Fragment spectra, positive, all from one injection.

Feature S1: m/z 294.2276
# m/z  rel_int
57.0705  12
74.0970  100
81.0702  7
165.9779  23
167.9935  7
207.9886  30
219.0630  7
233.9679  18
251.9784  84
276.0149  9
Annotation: Small ions: 81.0702 C6H9+, 74.0970 C4H12N+. Formula: undetermined. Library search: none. Retention time: 312 s.

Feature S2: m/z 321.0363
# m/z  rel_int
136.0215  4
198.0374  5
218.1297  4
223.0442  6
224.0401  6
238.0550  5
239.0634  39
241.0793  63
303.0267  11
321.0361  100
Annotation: Likely formula C14H12N2O3S2 ([M+H]+, ion C14H13N2O3S2+). Class: Benzothiazoles. Retention time: 271 s.
Assigned peaks: 136.0215 = C7H6NS+; 198.0374 = C12H8NS+; 224.0401 = C13H8N2S+•; 239.0634 = C14H11N2S+ loss of H2O3S; 241.0793 = C14H13N2S+ loss of SO3; 303.0267 = C14H11N2O2S2+ loss of H2O; 321.0361 = C14H13N2O3S2+ (precursor)
Ranked candidates for C14H12N2O3S2 [M+H]+: Cc1ccc2nc(-c3ccc(N)cc3)sc2c1S(=O)(=O)O 0.39; none of these 0.61

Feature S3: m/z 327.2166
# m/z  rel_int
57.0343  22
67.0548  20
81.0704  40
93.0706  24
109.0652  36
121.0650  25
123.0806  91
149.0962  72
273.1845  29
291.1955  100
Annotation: Likely formula C18H30O5 ([M+H]+, ion C18H31O5+). Retention time: 353 s.
Assigned peaks: 57.0343 = C3H5O+; 67.0548 = C5H7+; 81.0704 = C6H9+; 93.0706 = C7H9+; 109.0652 = C7H9O+; 121.0650 = C8H9O+; 123.0806 = C8H11O+; 149.0962 = C10H13O+; 291.1955 = C18H27O3+ loss of 2 H2O

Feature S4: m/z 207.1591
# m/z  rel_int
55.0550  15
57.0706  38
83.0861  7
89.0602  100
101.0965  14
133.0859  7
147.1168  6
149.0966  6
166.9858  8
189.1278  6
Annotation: Likely Triethylene glycol monobutyl ether, CCCCOCCOCCOCCO (C10H22O4, [M+H]+). Class: Organooxygen compounds. Retention time: 272 s.
Assigned peaks: 55.0550 = C4H7+; 57.0706 = C4H9+; 83.0861 = C6H11+; 89.0602 = C4H9O2+; 101.0965 = C6H13O+; 133.0859 = C6H13O3+ loss of C4H10O
Ranked candidates for C10H22O4 [M+H]+: Triethylene glycol monobutyl ether, CCCCOCCOCCOCCO 0.83; none of these 0.17

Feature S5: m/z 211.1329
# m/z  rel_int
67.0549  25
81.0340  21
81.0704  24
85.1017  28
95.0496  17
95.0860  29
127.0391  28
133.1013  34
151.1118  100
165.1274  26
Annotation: Neutral losses: CH2O2 to 165.1274, C2H4O2 to 151.1118. Small ions: 165.1274 C11H17O+, 151.1118 C10H15O+, 133.1013 C10H13+, 127.0391 C6H7O3+, 95.0860 C7H11+, 95.0496 C6H7O+, 85.1017 C6H13+, 81.0704 C6H9+, 81.0340 C5H5O+, 67.0549 C5H7+. Formula: undetermined. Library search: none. Retention time: 311 s.

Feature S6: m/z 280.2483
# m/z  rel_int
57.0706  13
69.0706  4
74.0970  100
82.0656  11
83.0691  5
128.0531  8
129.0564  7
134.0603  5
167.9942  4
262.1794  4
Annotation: Small ions: 74.0970 C4H12N+. Formula: undetermined. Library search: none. Retention time: 290 s.

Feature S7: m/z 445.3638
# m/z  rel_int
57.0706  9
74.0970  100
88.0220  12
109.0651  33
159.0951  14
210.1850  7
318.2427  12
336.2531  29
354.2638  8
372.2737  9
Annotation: Small ions: 109.0651 C7H9O+, 74.0970 C4H12N+. Ranked ion formulas (unconfirmed): C24H49N2O5+ 0.29. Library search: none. Retention time: 327 s.

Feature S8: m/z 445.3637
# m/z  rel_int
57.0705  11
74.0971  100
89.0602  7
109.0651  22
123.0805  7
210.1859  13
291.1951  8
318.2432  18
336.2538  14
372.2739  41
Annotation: Small ions: 123.0805 C8H11O+, 109.0651 C7H9O+, 89.0602 C4H9O2+, 74.0971 C4H12N+, 57.0705 C4H9+. Formula: undetermined. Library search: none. Retention time: 341 s.

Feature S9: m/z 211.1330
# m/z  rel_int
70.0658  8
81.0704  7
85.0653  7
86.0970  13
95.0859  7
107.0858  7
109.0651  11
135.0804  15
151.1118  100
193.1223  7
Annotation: Neutral losses: C2H4O2 to 151.1118. Small ions: 151.1118 C10H15O+, 135.0804 C9H11O+, 109.0651 C7H9O+, 107.0858 C8H11+, 95.0859 C7H11+, 86.0970 C5H12N+, 85.0653 C5H9O+, 81.0704 C6H9+. Formula: undetermined. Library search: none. Retention time: 335 s.

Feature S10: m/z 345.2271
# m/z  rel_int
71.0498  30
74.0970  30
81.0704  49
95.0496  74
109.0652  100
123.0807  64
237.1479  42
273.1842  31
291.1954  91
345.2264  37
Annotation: Neutral losses: 3 H2O to 291.1954. Small ions: 123.0807 C8H11O+, 109.0652 C7H9O+, 95.0496 C6H7O+, 81.0704 C6H9+, 74.0970 C4H12N+, 71.0498 C4H7O+. Formula: undetermined. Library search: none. Retention time: 340 s.

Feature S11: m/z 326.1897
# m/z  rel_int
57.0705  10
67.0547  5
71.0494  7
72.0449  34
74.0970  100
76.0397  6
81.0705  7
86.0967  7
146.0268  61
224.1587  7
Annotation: Small ions: 86.0967 C5H12N+, 81.0705 C6H9+, 76.0397 C2H6NO2+, 74.0970 C4H12N+, 72.0449 C3H6NO+, 71.0494 C4H7O+, 67.0547 C5H7+, 57.0705 C4H9+. Formula: undetermined. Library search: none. Retention time: 349 s.

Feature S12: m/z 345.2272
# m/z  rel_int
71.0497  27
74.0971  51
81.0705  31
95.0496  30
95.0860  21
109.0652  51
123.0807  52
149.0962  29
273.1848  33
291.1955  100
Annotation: Tentatively delta14-9-PhytoF, CCC(O)C=CC(O)C1CC(O)C(CCCCCCCC(=O)O)O1 or a related isomer (C18H32O6, [M+H]+). Retention time: 334 s.
Assigned peaks: 71.0497 = C4H7O+; 81.0705 = C6H9+; 95.0496 = C6H7O+; 95.0860 = C7H11+; 109.0652 = C7H9O+; 123.0807 = C8H11O+; 149.0962 = C10H13O+; 273.1848 = C18H25O2+ loss of H8O4; 291.1955 = C18H27O3+ loss of 3 H2O
Ranked candidates for C18H32O6 [M+H]+: delta14-9-PhytoF, CCC(O)C=CC(O)C1CC(O)C(CCCCCCCC(=O)O)O1 0.06; delta14-10-PhytoF, CCC(O)C=CC1OC(C(O)CCCCCCCC(=O)O)CC1O 0.05; FA 18:2+4O, CCC(O)C1CC(O)C(C=CC(O)CCCCCCCC(=O)O)O1 0.04; delta10-13-PhytoF, CCC1OC(C(O)C=CC(O)CCCCCCCC(=O)O)CC1O 0.03; none of these 0.82

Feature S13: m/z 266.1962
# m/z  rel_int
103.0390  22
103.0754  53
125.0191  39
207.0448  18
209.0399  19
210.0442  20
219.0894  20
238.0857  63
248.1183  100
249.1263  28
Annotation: Small ions: 103.0754 C5H11O2+. Formula: undetermined. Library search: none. Retention time: 284 s.

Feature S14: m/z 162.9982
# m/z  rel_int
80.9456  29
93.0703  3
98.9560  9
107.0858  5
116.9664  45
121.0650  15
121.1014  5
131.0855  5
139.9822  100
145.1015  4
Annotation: Likely inorganic or metal-containing ion. Retention time: 314 s.

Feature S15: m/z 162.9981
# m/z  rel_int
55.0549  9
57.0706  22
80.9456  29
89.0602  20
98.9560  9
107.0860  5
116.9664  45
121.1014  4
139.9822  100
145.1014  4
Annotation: Likely inorganic or metal-containing ion. Retention time: 264 s.

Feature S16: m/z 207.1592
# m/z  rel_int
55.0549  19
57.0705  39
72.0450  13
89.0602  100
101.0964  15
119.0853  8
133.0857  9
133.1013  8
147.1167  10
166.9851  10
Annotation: Tentatively Triethylene glycol monobutyl ether, CCCCOCCOCCOCCO or a related isomer (C10H22O4, [M+H]+). Class: Organooxygen compounds. A better scan would help confirm this. Retention time: 299 s.
Assigned peaks: 55.0549 = C4H7+; 57.0705 = C4H9+; 89.0602 = C4H9O2+; 101.0964 = C6H13O+; 119.0853 = C9H11+ loss of CH12O4; 133.0857 = C6H13O3+ loss of C4H10O
Ranked candidates for C10H22O4 [M+H]+: Triethylene glycol monobutyl ether, CCCCOCCOCCOCCO 0.33; none of these 0.67

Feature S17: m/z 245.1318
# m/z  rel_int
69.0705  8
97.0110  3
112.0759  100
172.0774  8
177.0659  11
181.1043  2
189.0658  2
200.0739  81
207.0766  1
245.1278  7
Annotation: Neutral losses: C2H7N to 200.0739. Small ions: 112.0759 C6H10NO+, 69.0705 C5H9+. Formula: undetermined. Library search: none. Retention time: 328 s.

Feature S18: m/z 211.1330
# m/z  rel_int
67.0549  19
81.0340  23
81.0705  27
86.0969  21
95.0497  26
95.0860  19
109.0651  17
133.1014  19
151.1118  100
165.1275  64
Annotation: Neutral losses: CH2O2 to 165.1275, C2H4O2 to 151.1118. Small ions: 165.1275 C11H17O+, 151.1118 C10H15O+, 133.1014 C10H13+, 109.0651 C7H9O+, 95.0860 C7H11+, 95.0497 C6H7O+, 86.0969 C5H12N+, 81.0705 C6H9+, 81.0340 C5H5O+, 67.0549 C5H7+. Formula: undetermined. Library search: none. Retention time: 286 s.

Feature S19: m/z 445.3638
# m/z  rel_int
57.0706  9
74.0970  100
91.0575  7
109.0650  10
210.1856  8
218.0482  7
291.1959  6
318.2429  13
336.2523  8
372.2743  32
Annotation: Small ions: 109.0650 C7H9O+, 74.0970 C4H12N+. Formula: undetermined. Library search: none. Retention time: 314 s.

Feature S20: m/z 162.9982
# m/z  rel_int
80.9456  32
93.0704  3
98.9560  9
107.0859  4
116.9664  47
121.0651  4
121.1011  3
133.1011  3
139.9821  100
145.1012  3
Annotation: Likely inorganic or metal-containing ion. Retention time: 336 s.

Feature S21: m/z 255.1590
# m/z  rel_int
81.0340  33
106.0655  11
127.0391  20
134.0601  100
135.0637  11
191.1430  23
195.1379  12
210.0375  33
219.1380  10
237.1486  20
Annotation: Best ion formula, uncertain: C14H23O4+. Some main peaks are unassigned, so the spectrum may be mixed. Retention time: 338 s.

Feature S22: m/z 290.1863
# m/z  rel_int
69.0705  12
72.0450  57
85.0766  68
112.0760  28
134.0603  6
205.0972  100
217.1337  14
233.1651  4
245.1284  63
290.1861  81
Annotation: Neutral losses: C2H7N to 245.1284. Ranked ion formulas (unconfirmed): C16H24N3O2+ 0.71. If C16H24N3O2+: assigned ions: 245.1284 C14H17N2O2+, 217.1337 C13H17N2O+, 205.0972 C11H13N2O2+, 134.0603 C8H8NO+, 112.0760 C6H10NO+, 85.0766 C4H9N2+, 72.0450 C3H6NO+, 69.0705 C5H9+. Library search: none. Retention time: 342 s.

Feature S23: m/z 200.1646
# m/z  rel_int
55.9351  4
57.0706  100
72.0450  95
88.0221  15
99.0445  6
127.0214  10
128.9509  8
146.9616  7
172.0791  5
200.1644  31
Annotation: Likely formula C11H21NO2 ([M+H]+, ion C11H22NO2+). Retention time: 345 s.
Assigned peaks: 57.0706 = C4H9+; 72.0450 = C3H6NO+; 99.0445 = C5H7O2+; 200.1644 = C11H22NO2+ (precursor)

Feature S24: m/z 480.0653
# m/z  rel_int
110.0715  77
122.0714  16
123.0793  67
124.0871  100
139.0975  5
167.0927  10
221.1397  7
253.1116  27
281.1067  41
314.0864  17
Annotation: Small ions: 167.0927 C7H11N4O+, 124.0871 C6H10N3+, 122.0714 C6H8N3+, 110.0715 C5H8N3+. Formula: undetermined. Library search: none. Retention time: 301 s.

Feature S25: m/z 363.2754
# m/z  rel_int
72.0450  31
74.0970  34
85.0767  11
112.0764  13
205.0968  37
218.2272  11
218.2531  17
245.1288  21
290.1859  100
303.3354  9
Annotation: Small ions: 112.0764 C6H10NO+, 85.0767 C4H9N2+, 74.0970 C4H12N+, 72.0450 C3H6NO+. Formula: undetermined. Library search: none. Retention time: 342 s.

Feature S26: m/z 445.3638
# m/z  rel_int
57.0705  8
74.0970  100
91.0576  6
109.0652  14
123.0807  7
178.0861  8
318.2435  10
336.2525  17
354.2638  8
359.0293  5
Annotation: Small ions: 123.0807 C8H11O+, 109.0652 C7H9O+, 74.0970 C4H12N+. Ranked ion formulas (unconfirmed): C24H49N2O5+ 0.36. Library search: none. Retention time: 334 s.

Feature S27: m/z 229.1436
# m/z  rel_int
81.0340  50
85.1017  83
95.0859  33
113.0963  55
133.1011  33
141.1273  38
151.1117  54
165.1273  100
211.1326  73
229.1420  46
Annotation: Likely formula C12H20O4 ([M+H]+, ion C12H21O4+). Retention time: 275 s.
Assigned peaks: 81.0340 = C5H5O+; 85.1017 = C6H13+; 95.0859 = C7H11+; 113.0963 = C7H13O+; 133.1011 = C10H13+ loss of C2H8O4; 141.1273 = C9H17O+ loss of C3H4O3; 151.1117 = C10H15O+ loss of C2H6O3; 165.1273 = C11H17O+ loss of CH2O2 + H2O; 211.1326 = C12H19O3+ loss of H2O; 229.1420 = C12H21O4+ (precursor)

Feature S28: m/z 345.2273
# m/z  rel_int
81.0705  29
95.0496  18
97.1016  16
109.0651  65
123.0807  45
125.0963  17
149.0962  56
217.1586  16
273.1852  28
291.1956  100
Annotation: Tentatively delta14-9-PhytoF, CCC(O)C=CC(O)C1CC(O)C(CCCCCCCC(=O)O)O1 or a related isomer (C18H32O6, [M+H]+). Retention time: 353 s.
Assigned peaks: 81.0705 = C6H9+; 95.0496 = C6H7O+; 97.1016 = C7H13+; 109.0651 = C7H9O+; 123.0807 = C8H11O+; 125.0963 = C8H13O+; 149.0962 = C10H13O+; 217.1586 = C15H21O+; 273.1852 = C18H25O2+ loss of H8O4; 291.1956 = C18H27O3+ loss of 3 H2O
Ranked candidates for C18H32O6 [M+H]+: delta14-9-PhytoF, CCC(O)C=CC(O)C1CC(O)C(CCCCCCCC(=O)O)O1 0.11; delta14-10-PhytoF, CCC(O)C=CC1OC(C(O)CCCCCCCC(=O)O)CC1O 0.05; FA 18:2+4O, CCC(O)C1CC(O)C(C=CC(O)CCCCCCCC(=O)O)O1 0.05; none of these 0.79

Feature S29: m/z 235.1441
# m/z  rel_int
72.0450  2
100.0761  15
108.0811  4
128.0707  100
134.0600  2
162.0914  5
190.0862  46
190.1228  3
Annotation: Likely formula C13H18N2O2 ([M+H]+, ion C13H19N2O2+). Retention time: 270 s.
Assigned peaks: 100.0761 = C5H10NO+; 128.0707 = C6H10NO2+; 162.0914 = C10H12NO+ loss of C3H7NO; 190.0862 = C11H12NO2+ loss of C2H7N
Ranked candidates for C13H18N2O2 [M+H]+: Cc1ccc(NC(=O)CCC(=O)N(C)C)cc1 (in silico) 0.12; none of these 0.88

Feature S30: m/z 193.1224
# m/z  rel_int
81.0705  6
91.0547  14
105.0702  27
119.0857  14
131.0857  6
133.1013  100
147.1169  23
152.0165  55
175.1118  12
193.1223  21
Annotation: Likely Jasmonic acid, CCC=CCC1C(=O)CCC1CC(=O)O (C12H18O3, [M+H-H2O]+). Retention time: 300 s.
Assigned peaks: 81.0705 = C6H9+; 91.0547 = C7H7+; 105.0702 = C8H9+ loss of C4H8O2; 119.0857 = C9H11+ loss of C3H6O2; 131.0857 = C10H11+ loss of C2H6O2; 133.1013 = C10H13+ loss of C2H4O2; 147.1169 = C11H15+ loss of CH2O2; 175.1118 = C12H15O+ loss of H2O; 193.1223 = C12H17O2+ (precursor)
Ranked candidates for C12H18O3 [M+H-H2O]+: Jasmonic acid, CCC=CCC1C(=O)CCC1CC(=O)O 0.74; none of these 0.26

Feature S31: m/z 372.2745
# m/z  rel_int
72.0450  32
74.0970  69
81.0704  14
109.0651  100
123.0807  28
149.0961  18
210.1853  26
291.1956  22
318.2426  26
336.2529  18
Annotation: Likely formula C20H37NO5 ([M+H]+, ion C20H38NO5+). Retention time: 312 s.
Assigned peaks: 72.0450 = C3H6NO+; 74.0970 = C4H12N+; 81.0704 = C6H9+; 109.0651 = C7H9O+; 123.0807 = C8H11O+; 149.0961 = C10H13O+; 210.1853 = C13H24NO+; 291.1956 = C18H27O3+ loss of C2H11NO2

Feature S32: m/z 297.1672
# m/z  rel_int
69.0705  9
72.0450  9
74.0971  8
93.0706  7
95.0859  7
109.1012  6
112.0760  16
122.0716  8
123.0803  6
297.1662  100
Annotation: Small ions: 122.0716 C6H8N3+, 112.0760 C6H10NO+, 109.1012 C8H13+, 95.0859 C7H11+, 93.0706 C7H9+, 72.0450 C3H6NO+, 69.0705 C5H9+. Ranked ion formulas (unconfirmed): C12H21N6O3+ 0.16. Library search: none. Retention time: 344 s.

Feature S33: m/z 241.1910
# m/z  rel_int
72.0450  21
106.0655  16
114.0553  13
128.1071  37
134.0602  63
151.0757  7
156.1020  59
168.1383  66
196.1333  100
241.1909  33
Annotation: Likely formula C13H24N2O2 ([M+H]+, ion C13H25N2O2+). Retention time: 268 s.
Assigned peaks: 72.0450 = C3H6NO+; 106.0655 = C7H8N+; 114.0553 = C5H8NO2+; 128.1071 = C7H14NO+; 156.1020 = C8H14NO2+ loss of C5H11N; 168.1383 = C10H18NO+ loss of C3H7NO; 196.1333 = C11H18NO2+ loss of C2H7N; 241.1909 = C13H25N2O2+ (precursor)

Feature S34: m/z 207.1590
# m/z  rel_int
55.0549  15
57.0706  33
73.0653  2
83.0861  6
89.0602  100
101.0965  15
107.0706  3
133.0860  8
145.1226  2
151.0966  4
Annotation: Tentatively Triethylene glycol monobutyl ether, CCCCOCCOCCOCCO (C10H22O4, [M+H]+). Retention time: 266 s.
Assigned peaks: 55.0549 = C4H7+; 57.0706 = C4H9+; 83.0861 = C6H11+; 89.0602 = C4H9O2+; 101.0965 = C6H13O+; 133.0860 = C6H13O3+ loss of C4H10O; 151.0966 = C6H15O4+ loss of C4H8
Ranked candidates for C10H22O4 [M+H]+: Triethylene glycol monobutyl ether, CCCCOCCOCCOCCO 0.61; none of these 0.39

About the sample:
MS platform: Q Exactive HF
Preparation in this study: Culture supernatant extracted by solid phase extraction (PPL); untargeted LC-MS/MS on Q Exactive HF.
Sample metadata: extract: solid phase extraction (PPL); material: culture supernatant
Dataset: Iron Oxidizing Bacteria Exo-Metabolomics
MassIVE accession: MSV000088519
